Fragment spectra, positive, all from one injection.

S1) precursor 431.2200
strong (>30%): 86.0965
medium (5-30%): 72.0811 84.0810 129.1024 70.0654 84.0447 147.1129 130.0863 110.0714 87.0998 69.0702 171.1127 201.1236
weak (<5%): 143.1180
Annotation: Small ions: 171.1127 C8H15N2O2+, 147.1129 C6H15N2O2+, 130.0863 C6H12NO2+, 110.0714 C5H8N3+, 86.0965 C5H12N+, 84.0810 C5H10N+, 84.0447 C4H6NO+, 72.0811 C4H10N+, 70.0654 C4H8N+, 69.0702 C5H9+. Possible markers: 86.0965 (leucine or isoleucine immonium). Ranked ion formulas (unconfirmed): C19H32N6NaO2S+ 0.22. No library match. RT = 1.5 min

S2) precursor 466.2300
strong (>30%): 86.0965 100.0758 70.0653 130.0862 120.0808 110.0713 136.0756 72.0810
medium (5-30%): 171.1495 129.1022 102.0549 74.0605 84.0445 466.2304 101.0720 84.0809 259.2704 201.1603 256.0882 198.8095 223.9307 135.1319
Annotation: Small ions: 171.1495 C9H19N2O+, 136.0756 C8H10NO+, 130.0862 C6H12NO2+, 120.0808 C8H10N+, 110.0713 C5H8N3+, 102.0549 C4H8NO2+, 100.0758 C5H10NO+, 86.0965 C5H12N+, 84.0809 C5H10N+, 84.0445 C4H6NO+, 74.0605 C3H8NO+, 72.0810 C4H10N+, 70.0653 C4H8N+. Possible markers: 136.0756 (tyrosine immonium), 120.0808 (phenylalanine immonium), 110.0713 (histidine immonium). No confident formula. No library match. RT = 1.9 min

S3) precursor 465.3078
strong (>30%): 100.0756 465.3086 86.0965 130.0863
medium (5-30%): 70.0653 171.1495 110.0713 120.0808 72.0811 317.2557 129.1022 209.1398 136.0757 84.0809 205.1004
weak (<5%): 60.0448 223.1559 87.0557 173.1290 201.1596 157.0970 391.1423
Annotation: Ion C24H41N4O5+, likely [M+H]+ of C24H40N4O5; structure open. RT = 1.9 min.
Assigned peaks: 465.3086 precursor; 317.2557 C15H33N4O3+; 223.1559 C11H19N4O+; 209.1398 C10H17N4O+; 205.1004 C16H13+; 201.1596 C10H21N2O2+; 173.1290 C8H17N2O2+; 171.1495 C9H19N2O+; 157.0970 C7H13N2O2+; 136.0757 C8H10NO+; 130.0863 C6H12NO2+; 120.0808 C8H10N+; 110.0713 C5H8N3+; 100.0756 C5H10NO+; 87.0557 C3H7N2O+; 86.0965 C5H12N+; 84.0809 C5H10N+; 72.0811 C4H10N+; 70.0653 C4H8N+; 60.0448 C2H6NO+
Structure candidates for C24H40N4O5 [M+H]+, most likely first: CC(=O)NCCCNCCCCN(CCCNC(=O)C(C)O)C(=O)CCc1ccc(O)cc1 (in silico): 0.11; something else: 0.89

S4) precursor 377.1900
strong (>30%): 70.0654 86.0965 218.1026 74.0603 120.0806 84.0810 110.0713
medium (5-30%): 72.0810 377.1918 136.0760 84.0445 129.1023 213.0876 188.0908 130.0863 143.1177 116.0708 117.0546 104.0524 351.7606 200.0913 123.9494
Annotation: Small ions: 143.1177 C7H15N2O+, 136.0760 C8H10NO+, 130.0863 C6H12NO2+, 120.0806 C8H10N+, 117.0546 C5H9O3+, 116.0708 C5H10NO2+, 110.0713 C5H8N3+, 86.0965 C5H12N+, 84.0810 C5H10N+, 84.0445 C4H6NO+, 74.0603 C3H8NO+, 72.0810 C4H10N+, 70.0654 C4H8N+. Possible markers: 136.0760 (tyrosine immonium), 120.0806 (phenylalanine immonium), 110.0713 (histidine immonium). No confident formula. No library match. RT = 1.9 min

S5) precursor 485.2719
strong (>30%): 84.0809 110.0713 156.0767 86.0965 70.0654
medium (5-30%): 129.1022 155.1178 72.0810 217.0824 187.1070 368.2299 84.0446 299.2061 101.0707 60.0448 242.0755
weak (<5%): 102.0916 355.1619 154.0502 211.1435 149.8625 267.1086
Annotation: Ion formula probably C21H37N6O7+. A better scan would help confirm this. RT = 1.9 min.
Assigned peaks: 368.2299 C17H30N5O4+; 355.1619 C15H23N4O6+; 267.1086 C11H15N4O4+; 211.1435 C11H19N2O2+; 187.1070 C8H15N2O3+; 156.0767 C6H10N3O2+; 155.1178 C8H15N2O+; 154.0502 C7H8NO3+; 110.0713 C5H8N3+; 102.0916 C5H12NO+; 101.0707 C4H9N2O+; 86.0965 C5H12N+; 84.0809 C5H10N+; 84.0446 C4H6NO+; 72.0810 C4H10N+; 70.0654 C4H8N+; 60.0448 C2H6NO+

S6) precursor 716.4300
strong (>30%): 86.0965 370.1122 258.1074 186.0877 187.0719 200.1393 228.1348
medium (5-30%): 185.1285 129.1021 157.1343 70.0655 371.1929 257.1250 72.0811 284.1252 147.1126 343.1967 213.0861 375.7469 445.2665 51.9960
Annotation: Ion formula probably C31H58N9O10+. This ion alone may not settle the call. RT = 2.0 min.
Assigned peaks: 445.2665 C20H37N4O7+; 258.1074 C8H14N6O4+•; 228.1348 C10H18N3O3+; 213.0861 C9H13N2O4+; 200.1393 C9H18N3O2+; 186.0877 C7H12N3O3+; 185.1285 C9H17N2O2+; 157.1343 C8H17N2O+; 147.1126 C6H15N2O2+; 86.0965 C5H12N+; 72.0811 C4H10N+; 70.0655 C4H8N+

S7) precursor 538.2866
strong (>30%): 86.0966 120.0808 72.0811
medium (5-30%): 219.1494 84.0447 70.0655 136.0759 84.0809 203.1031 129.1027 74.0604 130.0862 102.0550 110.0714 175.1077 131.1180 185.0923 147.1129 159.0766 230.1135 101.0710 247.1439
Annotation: Ion C25H40N5O8+, likely [M+H]+ of C25H39N5O8; structure open. RT = 2.1 min.
Assigned peaks: 247.1439 C14H19N2O2+; 230.1135 C9H16N3O4+; 219.1494 C13H19N2O+; 203.1031 C8H15N2O4+; 185.0923 C8H13N2O3+; 175.1077 C7H15N2O3+; 159.0766 C6H11N2O3+; 147.1129 C6H15N2O2+; 136.0759 C8H10NO+; 131.1180 C6H15N2O+; 130.0862 C6H12NO2+; 120.0808 C8H10N+; 110.0714 C5H8N3+; 102.0550 C4H8NO2+; 101.0710 C4H9N2O+; 86.0966 C5H12N+; 84.0809 C5H10N+; 84.0447 C4H6NO+; 74.0604 C3H8NO+; 72.0811 C4H10N+; 70.0655 C4H8N+
Structure candidates for C25H39N5O8 [M+H]+, most likely first: CC(NC(=O)C(NC(=O)C(NC(=O)C(NC(=O)C(N)Cc1ccccc1)C(C)C)C(C)O)C(C)O)C(=O)O (in silico): 0.21; something else: 0.79

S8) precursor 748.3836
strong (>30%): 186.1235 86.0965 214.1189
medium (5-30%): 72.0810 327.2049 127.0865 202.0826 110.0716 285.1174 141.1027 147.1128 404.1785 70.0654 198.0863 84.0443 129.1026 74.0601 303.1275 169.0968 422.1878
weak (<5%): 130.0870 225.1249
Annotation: Ion formula probably C30H54N9O13+. This ion alone may not settle the call. RT = 2.1 min.
Assigned peaks: 327.2049 C16H23N8+; 285.1174 C10H21O9+; 214.1189 C9H16N3O3+; 202.0826 C7H12N3O4+; 186.1235 C8H16N3O2+; 169.0968 C8H13N2O2+; 147.1128 C6H15N2O2+; 141.1027 C7H13N2O+; 130.0870 C6H12NO2+; 127.0865 C6H11N2O+; 110.0716 C5H8N3+; 86.0965 C5H12N+; 84.0443 C4H6NO+; 74.0601 C3H8NO+; 72.0810 C4H10N+; 70.0654 C4H8N+

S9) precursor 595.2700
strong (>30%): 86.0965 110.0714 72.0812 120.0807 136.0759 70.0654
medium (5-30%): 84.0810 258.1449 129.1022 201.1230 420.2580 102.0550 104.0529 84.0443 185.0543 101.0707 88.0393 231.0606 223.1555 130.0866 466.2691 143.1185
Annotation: Small ions: 143.1185 C7H15N2O+, 136.0759 C8H10NO+, 130.0866 C6H12NO2+, 120.0807 C8H10N+, 110.0714 C5H8N3+, 102.0550 C4H8NO2+, 101.0707 C4H9N2O+, 88.0393 C3H6NO2+, 86.0965 C5H12N+, 84.0810 C5H10N+, 84.0443 C4H6NO+, 72.0812 C4H10N+, 70.0654 C4H8N+. Possible markers: 136.0759 (tyrosine immonium), 120.0807 (phenylalanine immonium), 110.0714 (histidine immonium). No confident formula. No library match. RT = 2.2 min

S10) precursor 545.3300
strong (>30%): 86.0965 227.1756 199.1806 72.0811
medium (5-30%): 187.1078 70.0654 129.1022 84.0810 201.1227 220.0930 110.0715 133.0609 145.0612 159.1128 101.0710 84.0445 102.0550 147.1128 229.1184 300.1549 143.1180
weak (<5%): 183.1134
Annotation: Ion formula probably C24H45N6O8+. RT = 2.2 min.
Assigned peaks: 300.1549 C13H22N3O5+; 229.1184 C10H17N2O4+; 227.1756 C12H23N2O2+; 220.0930 C7H14N3O5+; 201.1227 C9H17N2O3+; 199.1806 C11H23N2O+; 187.1078 C8H15N2O3+; 183.1134 C9H15N2O2+; 159.1128 C7H15N2O2+; 147.1128 C6H15N2O2+; 145.0612 C5H9N2O3+; 143.1180 C7H15N2O+; 133.0609 C4H9N2O3+; 110.0715 C5H8N3+; 102.0550 C4H8NO2+; 101.0710 C4H9N2O+; 86.0965 C5H12N+; 84.0810 C5H10N+; 84.0445 C4H6NO+; 72.0811 C4H10N+; 70.0654 C4H8N+

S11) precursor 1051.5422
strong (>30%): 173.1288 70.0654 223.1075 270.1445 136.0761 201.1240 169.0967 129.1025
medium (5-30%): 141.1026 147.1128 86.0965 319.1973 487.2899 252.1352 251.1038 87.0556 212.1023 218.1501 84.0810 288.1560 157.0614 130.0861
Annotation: Small ions: 173.1288 C8H17N2O2+, 157.0614 C6H9N2O3+, 147.1128 C6H15N2O2+, 141.1026 C7H13N2O+, 136.0761 C8H10NO+, 130.0861 C6H12NO2+, 87.0556 C3H7N2O+, 86.0965 C5H12N+, 84.0810 C5H10N+, 70.0654 C4H8N+. Possible markers: 136.0761 (tyrosine immonium), 86.0965 (leucine or isoleucine immonium), 70.0654 (proline immonium). No confident formula. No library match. RT = 2.3 min

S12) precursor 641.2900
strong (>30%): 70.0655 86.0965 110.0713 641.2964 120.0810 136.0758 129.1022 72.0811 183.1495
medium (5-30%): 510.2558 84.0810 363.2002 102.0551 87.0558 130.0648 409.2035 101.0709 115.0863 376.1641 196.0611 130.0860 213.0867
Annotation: Small ions: 136.0758 C8H10NO+, 130.0860 C6H12NO2+, 130.0648 C9H8N+, 120.0810 C8H10N+, 115.0863 C5H11N2O+, 110.0713 C5H8N3+, 102.0551 C4H8NO2+, 101.0709 C4H9N2O+, 87.0558 C3H7N2O+, 86.0965 C5H12N+, 84.0810 C5H10N+, 72.0811 C4H10N+, 70.0655 C4H8N+. Possible markers: 136.0758 (tyrosine immonium), 120.0810 (phenylalanine immonium), 110.0713 (histidine immonium). No confident formula. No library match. RT = 2.3 min

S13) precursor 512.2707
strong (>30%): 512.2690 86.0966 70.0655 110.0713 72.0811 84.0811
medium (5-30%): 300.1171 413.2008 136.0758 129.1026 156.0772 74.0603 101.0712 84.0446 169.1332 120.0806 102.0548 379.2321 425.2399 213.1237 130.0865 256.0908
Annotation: Small ions: 136.0758 C8H10NO+, 130.0865 C6H12NO2+, 120.0806 C8H10N+, 110.0713 C5H8N3+, 102.0548 C4H8NO2+, 101.0712 C4H9N2O+, 86.0966 C5H12N+, 84.0811 C5H10N+, 84.0446 C4H6NO+, 74.0603 C3H8NO+, 72.0811 C4H10N+, 70.0655 C4H8N+. Possible markers: 136.0758 (tyrosine immonium), 110.0713 (histidine immonium), 86.0966 (leucine or isoleucine immonium). No confident formula. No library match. RT = 2.3 min

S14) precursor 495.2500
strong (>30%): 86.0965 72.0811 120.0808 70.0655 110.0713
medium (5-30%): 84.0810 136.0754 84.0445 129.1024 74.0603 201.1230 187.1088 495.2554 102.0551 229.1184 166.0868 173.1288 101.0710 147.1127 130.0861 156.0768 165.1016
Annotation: Small ions: 173.1288 C8H17N2O2+, 166.0868 C9H12NO2+, 156.0768 C6H10N3O2+, 147.1127 C6H15N2O2+, 136.0754 C8H10NO+, 130.0861 C6H12NO2+, 120.0808 C8H10N+, 110.0713 C5H8N3+, 102.0551 C4H8NO2+, 101.0710 C4H9N2O+, 86.0965 C5H12N+, 84.0810 C5H10N+, 84.0445 C4H6NO+, 74.0603 C3H8NO+, 72.0811 C4H10N+, 70.0655 C4H8N+. Possible markers: 136.0754 (tyrosine immonium), 120.0808 (phenylalanine immonium), 110.0713 (histidine immonium). No confident formula. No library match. RT = 2.3 min

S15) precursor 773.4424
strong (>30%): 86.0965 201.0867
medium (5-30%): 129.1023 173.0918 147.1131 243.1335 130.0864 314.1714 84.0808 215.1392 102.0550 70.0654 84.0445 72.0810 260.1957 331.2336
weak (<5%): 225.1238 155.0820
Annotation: Ion formula probably C34H61N8O12+. RT = 2.3 min.
Assigned peaks: 331.2336 C15H31N4O4+; 243.1335 C11H19N2O4+; 225.1238 C11H17N2O3+; 215.1392 C10H19N2O3+; 201.0867 C8H13N2O4+; 173.0918 C7H13N2O3+; 155.0820 C7H11N2O2+; 147.1131 C6H15N2O2+; 130.0864 C6H12NO2+; 102.0550 C4H8NO2+; 86.0965 C5H12N+; 84.0808 C5H10N+; 84.0445 C4H6NO+; 72.0810 C4H10N+; 70.0654 C4H8N+

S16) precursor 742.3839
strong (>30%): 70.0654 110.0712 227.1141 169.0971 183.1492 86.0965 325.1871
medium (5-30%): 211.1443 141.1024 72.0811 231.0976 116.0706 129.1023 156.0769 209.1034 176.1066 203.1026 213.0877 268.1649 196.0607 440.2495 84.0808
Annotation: Small ions: 169.0971 C8H13N2O2+, 156.0769 C6H10N3O2+, 141.1024 C7H13N2O+, 116.0706 C5H10NO2+, 110.0712 C5H8N3+, 86.0965 C5H12N+, 84.0808 C5H10N+, 72.0811 C4H10N+, 70.0654 C4H8N+. Possible markers: 110.0712 (histidine immonium), 86.0965 (leucine or isoleucine immonium), 70.0654 (proline immonium). No confident formula. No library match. RT = 2.4 min

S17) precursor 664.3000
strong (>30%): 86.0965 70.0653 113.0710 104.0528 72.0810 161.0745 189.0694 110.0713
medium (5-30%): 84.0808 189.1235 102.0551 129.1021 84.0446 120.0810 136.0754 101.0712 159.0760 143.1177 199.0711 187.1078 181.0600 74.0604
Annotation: Ion C26H46N7O11S+, likely [M+H]+ of C26H45N7O11S; structure open. RT = 2.4 min.
Assigned peaks: 199.0711 C8H11N2O4+; 189.1235 C8H17N2O3+; 187.1078 C8H15N2O3+; 181.0600 C8H9N2O3+; 161.0745 C6H13N2OS+; 159.0760 C6H11N2O3+; 143.1177 C7H15N2O+; 136.0754 C8H10NO+; 120.0810 C8H10N+; 113.0710 C5H9N2O+; 110.0713 C5H8N3+; 104.0528 C4H10NS+; 102.0551 C4H8NO2+; 101.0712 C4H9N2O+; 86.0965 C5H12N+; 84.0808 C5H10N+; 84.0446 C4H6NO+; 74.0604 C3H8NO+; 72.0810 C4H10N+; 70.0653 C4H8N+

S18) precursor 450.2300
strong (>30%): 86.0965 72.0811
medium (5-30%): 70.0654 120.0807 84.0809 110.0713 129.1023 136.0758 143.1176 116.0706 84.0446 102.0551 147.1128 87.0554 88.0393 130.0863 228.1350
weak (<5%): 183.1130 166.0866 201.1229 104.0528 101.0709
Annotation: Ion formula probably C19H33N5NaO6+. This ion alone may not settle the call. RT = 2.5 min.
Assigned peaks: 201.1229 C9H17N2O3+; 183.1130 C9H15N2O2+; 166.0866 C9H12NO2+; 147.1128 C6H15N2O2+; 143.1176 C7H15N2O+; 136.0758 C8H10NO+; 130.0863 C6H12NO2+; 120.0807 C8H10N+; 116.0706 C5H10NO2+; 110.0713 C5H8N3+; 102.0551 C4H8NO2+; 101.0709 C4H9N2O+; 88.0393 C3H6NO2+; 87.0554 C3H7N2O+; 86.0965 C5H12N+; 84.0809 C5H10N+; 84.0446 C4H6NO+; 72.0811 C4H10N+; 70.0654 C4H8N+

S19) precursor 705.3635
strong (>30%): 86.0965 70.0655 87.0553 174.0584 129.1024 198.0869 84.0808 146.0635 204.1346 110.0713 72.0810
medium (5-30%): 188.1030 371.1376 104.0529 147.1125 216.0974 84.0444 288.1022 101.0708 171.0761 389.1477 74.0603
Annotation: Small ions: 171.0761 C7H11N2O3+, 147.1125 C6H15N2O2+, 110.0713 C5H8N3+, 101.0708 C4H9N2O+, 87.0553 C3H7N2O+, 86.0965 C5H12N+, 84.0808 C5H10N+, 84.0444 C4H6NO+, 74.0603 C3H8NO+, 72.0810 C4H10N+, 70.0655 C4H8N+. Possible markers: 110.0713 (histidine immonium), 86.0965 (leucine or isoleucine immonium), 84.0808 (lysine or pipecolate immonium). No confident formula. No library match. RT = 2.5 min

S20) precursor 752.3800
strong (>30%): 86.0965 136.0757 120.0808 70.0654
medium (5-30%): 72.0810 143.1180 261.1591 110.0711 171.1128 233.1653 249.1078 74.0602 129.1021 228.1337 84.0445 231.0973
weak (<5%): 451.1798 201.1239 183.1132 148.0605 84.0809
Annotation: Ion formula probably C32H55N7NaO12+. This ion alone may not settle the call. RT = 3.0 min.
Assigned peaks: 261.1591 C15H21N2O2+; 233.1653 C14H21N2O+; 228.1337 C10H18N3O3+; 201.1239 C9H17N2O3+; 183.1132 C9H15N2O2+; 171.1128 C8H15N2O2+; 148.0605 C5H10NO4+; 143.1180 C7H15N2O+; 136.0757 C8H10NO+; 120.0808 C8H10N+; 110.0711 C5H8N3+; 86.0965 C5H12N+; 84.0809 C5H10N+; 84.0445 C4H6NO+; 74.0602 C3H8NO+; 72.0810 C4H10N+; 70.0654 C4H8N+

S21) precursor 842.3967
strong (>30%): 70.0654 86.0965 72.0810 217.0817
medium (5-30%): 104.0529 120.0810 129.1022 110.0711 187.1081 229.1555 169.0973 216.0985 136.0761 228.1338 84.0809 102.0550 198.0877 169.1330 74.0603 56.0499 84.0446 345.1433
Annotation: Small ions: 169.0973 C8H13N2O2+, 136.0761 C8H10NO+, 120.0810 C8H10N+, 110.0711 C5H8N3+, 102.0550 C4H8NO2+, 86.0965 C5H12N+, 84.0809 C5H10N+, 84.0446 C4H6NO+, 74.0603 C3H8NO+, 72.0810 C4H10N+, 70.0654 C4H8N+, 56.0499 C3H6N+. Possible markers: 120.0810 (phenylalanine immonium), 110.0711 (histidine immonium), 86.0965 (leucine or isoleucine immonium). No confident formula. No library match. RT = 3.1 min

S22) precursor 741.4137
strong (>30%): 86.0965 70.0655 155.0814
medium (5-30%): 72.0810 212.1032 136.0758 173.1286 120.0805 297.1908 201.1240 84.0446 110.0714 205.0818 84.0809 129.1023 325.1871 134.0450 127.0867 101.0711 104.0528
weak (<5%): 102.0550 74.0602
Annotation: Small ions: 173.1286 C8H17N2O2+, 155.0814 C7H11N2O2+, 136.0758 C8H10NO+, 127.0867 C6H11N2O+, 120.0805 C8H10N+, 110.0714 C5H8N3+, 101.0711 C4H9N2O+, 86.0965 C5H12N+, 84.0809 C5H10N+, 84.0446 C4H6NO+, 72.0810 C4H10N+, 70.0655 C4H8N+. Possible markers: 136.0758 (tyrosine immonium), 120.0805 (phenylalanine immonium), 86.0965 (leucine or isoleucine immonium). No confident formula. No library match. RT = 3.2 min

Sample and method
Source: Mus musculus
MS platform: Q Exactive
This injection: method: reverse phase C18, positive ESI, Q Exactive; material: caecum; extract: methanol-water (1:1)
Title: ABX 3D Mouse Plates 1-16
MassIVE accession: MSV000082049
